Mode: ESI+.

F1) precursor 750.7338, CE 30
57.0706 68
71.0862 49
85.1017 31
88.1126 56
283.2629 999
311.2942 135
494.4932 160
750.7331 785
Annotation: By mass alone: 88.1126 C5H14N+, 57.0706 C4H9+.

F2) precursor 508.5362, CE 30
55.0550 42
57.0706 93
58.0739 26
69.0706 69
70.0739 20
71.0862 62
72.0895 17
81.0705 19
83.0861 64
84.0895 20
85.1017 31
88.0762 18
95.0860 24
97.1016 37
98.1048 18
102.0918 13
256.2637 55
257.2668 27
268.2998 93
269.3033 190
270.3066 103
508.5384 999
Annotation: Tentative composition C34H68NO+. The selected precursor is its M+2 isotope peak. Confidence 0.88.

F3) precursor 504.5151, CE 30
55.0549 109 C4H7+
56.0562 35
57.0706 116 C4H9+
67.0548 116 C5H7+
69.0705 164 C5H9+
71.0861 95 C5H11+
81.0704 158 C6H9+
83.0861 155 C6H11+
85.1017 60 C6H13+
95.0860 206 C7H11+
97.1016 119 C7H13+
109.1014 129 C8H13+
111.1170 38 C8H15+
123.1168 52 C9H15+
184.2059 25
239.2365 25
256.2633 96
266.2839 688
504.5136 999 precursor
Annotation: The ion is C34H66NO+. Confidence 0.98.

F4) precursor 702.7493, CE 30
57.0706 435 C4H9+
69.0705 235 C5H9+
71.0862 414 C5H11+
83.0861 194 C6H11+
85.1017 241 C6H13+
97.1016 135 C7H13+
254.2843 291 C17H36N+
256.2635 124 C16H34NO+
268.2996 311
282.3161 113 C19H40N+
450.4674 103 C30H60NO+
464.5189 134
478.4977 135
492.5138 480
506.5300 496 C34H68NO+ (loss of C14H28)
520.5446 258
534.5613 164 C36H72NO+ (loss of C12H24)
548.5768 117 C37H74NO+ (loss of C11H22)
576.6071 156
618.6546 153
667.3369 158
702.7484 999 precursor
Annotation: Tentative composition C48H96NO+. Confidence 0.57.
Structure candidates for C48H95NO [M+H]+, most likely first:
  N-tetracosyltetracos-15-enamide, CCCCCCCCC=CCCCCCCCCCCCCCC(=O)NCCCCCCCCCCCCCCCCCCCCCCCC (0.14)
  other (0.86)

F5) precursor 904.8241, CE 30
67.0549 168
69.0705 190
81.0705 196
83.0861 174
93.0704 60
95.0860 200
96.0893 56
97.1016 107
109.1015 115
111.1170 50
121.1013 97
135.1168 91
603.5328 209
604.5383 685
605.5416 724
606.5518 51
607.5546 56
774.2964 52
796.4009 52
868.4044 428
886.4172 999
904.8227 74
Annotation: The ion is C57H108NO6+. The selected precursor is its M+2 isotope peak.

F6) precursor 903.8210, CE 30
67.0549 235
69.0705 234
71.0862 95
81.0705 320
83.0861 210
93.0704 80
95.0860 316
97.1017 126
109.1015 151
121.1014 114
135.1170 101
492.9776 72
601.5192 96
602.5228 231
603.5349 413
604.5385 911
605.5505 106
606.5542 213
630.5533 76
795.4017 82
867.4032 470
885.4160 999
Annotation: The ion is C57H108NO6+. The selected precursor is its M+1 isotope peak.

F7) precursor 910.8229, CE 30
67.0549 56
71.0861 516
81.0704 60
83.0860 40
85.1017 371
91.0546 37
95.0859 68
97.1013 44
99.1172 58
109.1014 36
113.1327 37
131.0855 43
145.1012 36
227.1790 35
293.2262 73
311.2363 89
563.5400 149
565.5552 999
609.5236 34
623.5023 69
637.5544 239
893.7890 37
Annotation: Tentative composition C59H108NO5+.

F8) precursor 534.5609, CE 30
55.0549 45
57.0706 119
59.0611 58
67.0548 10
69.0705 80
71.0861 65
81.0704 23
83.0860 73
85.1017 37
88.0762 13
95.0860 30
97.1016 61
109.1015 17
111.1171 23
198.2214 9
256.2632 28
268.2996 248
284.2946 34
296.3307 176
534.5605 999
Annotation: The ion is C36H72NO+.

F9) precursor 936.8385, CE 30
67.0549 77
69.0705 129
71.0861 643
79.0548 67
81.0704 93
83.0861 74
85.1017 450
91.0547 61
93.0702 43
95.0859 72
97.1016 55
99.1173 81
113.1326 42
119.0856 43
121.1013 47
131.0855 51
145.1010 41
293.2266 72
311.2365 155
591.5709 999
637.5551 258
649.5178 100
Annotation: Tentative composition C61H110NO5+.

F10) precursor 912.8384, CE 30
67.0549 123 C5H7+
69.0704 233 C5H9+
71.0861 999 C5H11+
79.0547 105 C6H7+
81.0704 111 C6H9+
83.0861 107 C6H11+
85.1017 585 C6H13+
91.0548 70 C7H7+
95.0860 157 C7H11+
97.1016 94 C7H13+
99.1172 74 C7H15+
119.0857 92 C9H11+
121.1014 67 C9H13+
131.0856 78 C10H11+
315.2682 161
563.5394 794
565.5551 749
613.5553 352
625.5186 126
639.5715 447 C43H75O3+
653.5502 223
895.8042 131
Annotation: Tentative composition C59H110NO5+. Confidence 0.50.

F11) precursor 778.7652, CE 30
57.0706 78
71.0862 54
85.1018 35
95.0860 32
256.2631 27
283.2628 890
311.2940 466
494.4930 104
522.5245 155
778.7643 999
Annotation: Tentative composition C50H100NO4+.
